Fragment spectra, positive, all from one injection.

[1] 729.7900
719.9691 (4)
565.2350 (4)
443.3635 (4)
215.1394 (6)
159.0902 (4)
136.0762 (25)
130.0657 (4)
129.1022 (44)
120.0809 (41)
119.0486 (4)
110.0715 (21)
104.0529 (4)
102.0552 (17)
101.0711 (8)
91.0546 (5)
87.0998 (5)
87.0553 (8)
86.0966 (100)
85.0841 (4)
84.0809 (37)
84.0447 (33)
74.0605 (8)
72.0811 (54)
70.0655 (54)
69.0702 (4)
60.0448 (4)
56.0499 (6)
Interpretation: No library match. Formula: undetermined. Low-mass fragments fit 136.0762 C8H10NO+, 120.0809 C8H10N+, 110.0715 C5H8N3+, 102.0552 C4H8NO2+, 101.0711 C4H9N2O+, 87.0553 C3H7N2O+, 86.0966 C5H12N+, 84.0809 C5H10N+, 84.0447 C4H6NO+, 74.0605 C3H8NO+, 72.0811 C4H10N+, 70.0655 C4H8N+, 56.0499 C3H6N+. Often a marker: 136.0762 (tyrosine immonium), 120.0809 (phenylalanine immonium), 110.0715 (histidine immonium); isomers are possible. It comes off at 4.5 min.

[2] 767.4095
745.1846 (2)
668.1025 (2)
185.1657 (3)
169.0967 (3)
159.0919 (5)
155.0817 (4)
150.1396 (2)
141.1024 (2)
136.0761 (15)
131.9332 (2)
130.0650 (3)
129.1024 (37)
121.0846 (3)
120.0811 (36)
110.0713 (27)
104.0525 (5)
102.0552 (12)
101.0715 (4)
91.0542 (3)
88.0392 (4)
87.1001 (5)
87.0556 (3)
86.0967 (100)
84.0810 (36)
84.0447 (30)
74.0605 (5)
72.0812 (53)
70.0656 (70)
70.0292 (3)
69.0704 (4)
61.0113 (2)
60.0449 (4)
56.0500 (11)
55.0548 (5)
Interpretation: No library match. Formula: undetermined. Low-mass fragments fit 136.0761 C8H10NO+, 120.0811 C8H10N+, 110.0713 C5H8N3+, 102.0552 C4H8NO2+, 86.0967 C5H12N+, 84.0810 C5H10N+, 84.0447 C4H6NO+, 72.0812 C4H10N+, 70.0656 C4H8N+, 56.0500 C3H6N+, 55.0548 C4H7+. Often a marker: 120.0811 (phenylalanine immonium), 110.0713 (histidine immonium), 86.0967 (leucine or isoleucine immonium); isomers are possible. It comes off at 4.5 min.

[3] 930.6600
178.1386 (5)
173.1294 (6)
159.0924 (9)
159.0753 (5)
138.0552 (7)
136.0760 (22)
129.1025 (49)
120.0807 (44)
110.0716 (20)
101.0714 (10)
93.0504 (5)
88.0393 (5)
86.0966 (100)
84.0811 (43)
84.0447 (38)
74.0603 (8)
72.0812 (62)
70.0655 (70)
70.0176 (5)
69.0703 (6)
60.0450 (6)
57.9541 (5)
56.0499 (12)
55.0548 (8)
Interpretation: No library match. Formula: undetermined. Low-mass fragments fit 159.0924 C10H11N2+, 138.0552 C7H8NO2+, 136.0760 C8H10NO+, 120.0807 C8H10N+, 110.0716 C5H8N3+, 101.0714 C4H9N2O+, 88.0393 C3H6NO2+, 86.0966 C5H12N+, 84.0811 C5H10N+, 84.0447 C4H6NO+, 74.0603 C3H8NO+, 72.0812 C4H10N+, 70.0655 C4H8N+, 69.0703 C5H9+, 60.0450 C2H6NO+, 56.0499 C3H6N+, 55.0548 C4H7+. Often a marker: 136.0760 (tyrosine immonium), 120.0807 (phenylalanine immonium), 110.0716 (histidine immonium); isomers are possible. It comes off at 5.2 min.

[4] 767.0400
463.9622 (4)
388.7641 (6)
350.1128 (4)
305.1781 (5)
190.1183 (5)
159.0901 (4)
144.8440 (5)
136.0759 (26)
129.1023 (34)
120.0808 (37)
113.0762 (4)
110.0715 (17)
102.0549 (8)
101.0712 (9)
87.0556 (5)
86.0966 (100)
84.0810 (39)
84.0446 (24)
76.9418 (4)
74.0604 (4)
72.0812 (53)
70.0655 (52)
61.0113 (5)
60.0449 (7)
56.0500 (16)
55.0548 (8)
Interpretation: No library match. Formula: undetermined. Low-mass fragments fit 136.0759 C8H10NO+, 120.0808 C8H10N+, 110.0715 C5H8N3+, 102.0549 C4H8NO2+, 101.0712 C4H9N2O+, 87.0556 C3H7N2O+, 86.0966 C5H12N+, 84.0810 C5H10N+, 84.0446 C4H6NO+, 72.0812 C4H10N+, 70.0655 C4H8N+, 60.0449 C2H6NO+, 56.0500 C3H6N+, 55.0548 C4H7+. Often a marker: 136.0759 (tyrosine immonium), 120.0808 (phenylalanine immonium), 110.0715 (histidine immonium); isomers are possible. It comes off at 5.4 min.

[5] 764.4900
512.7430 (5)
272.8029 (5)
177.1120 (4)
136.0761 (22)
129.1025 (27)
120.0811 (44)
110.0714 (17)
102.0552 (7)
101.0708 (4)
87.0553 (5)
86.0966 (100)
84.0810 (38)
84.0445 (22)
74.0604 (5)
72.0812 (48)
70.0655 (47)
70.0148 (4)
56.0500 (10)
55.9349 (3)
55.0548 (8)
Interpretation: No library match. Formula: undetermined. Low-mass fragments fit 136.0761 C8H10NO+, 120.0811 C8H10N+, 110.0714 C5H8N3+, 102.0552 C4H8NO2+, 87.0553 C3H7N2O+, 86.0966 C5H12N+, 84.0810 C5H10N+, 84.0445 C4H6NO+, 74.0604 C3H8NO+, 72.0812 C4H10N+, 70.0655 C4H8N+, 56.0500 C3H6N+, 55.0548 C4H7+. Often a marker: 136.0761 (tyrosine immonium), 120.0811 (phenylalanine immonium), 110.0714 (histidine immonium); isomers are possible. It comes off at 5.5 min.

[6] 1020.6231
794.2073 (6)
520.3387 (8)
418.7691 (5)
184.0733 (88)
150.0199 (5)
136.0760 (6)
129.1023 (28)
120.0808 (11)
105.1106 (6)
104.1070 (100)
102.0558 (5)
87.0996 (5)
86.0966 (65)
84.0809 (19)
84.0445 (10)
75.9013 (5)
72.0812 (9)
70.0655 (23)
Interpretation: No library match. Formula: undetermined. Low-mass fragments fit 136.0760 C8H10NO+, 120.0808 C8H10N+, 104.1070 C5H14NO+, 102.0558 C4H8NO2+, 86.0966 C5H12N+, 84.0809 C5H10N+, 84.0445 C4H6NO+, 72.0812 C4H10N+, 70.0655 C4H8N+. Often a marker: 104.1070 (choline), 84.0809 (lysine or pipecolate immonium), 70.0655 (proline immonium); isomers are possible. It comes off at 6.0 min.

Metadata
Organism or sample type: Mus musculus
Acquired on: Q Exactive
Study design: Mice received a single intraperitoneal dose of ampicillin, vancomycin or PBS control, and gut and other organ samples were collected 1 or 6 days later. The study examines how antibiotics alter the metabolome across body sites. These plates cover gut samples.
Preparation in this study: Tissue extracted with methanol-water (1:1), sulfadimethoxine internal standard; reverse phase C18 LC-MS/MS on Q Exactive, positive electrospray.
Material: jejunum
Extract: methanol-water (1:1)
Method: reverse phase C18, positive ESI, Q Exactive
Title: ABX 3D Mouse Plates 1-16
Repository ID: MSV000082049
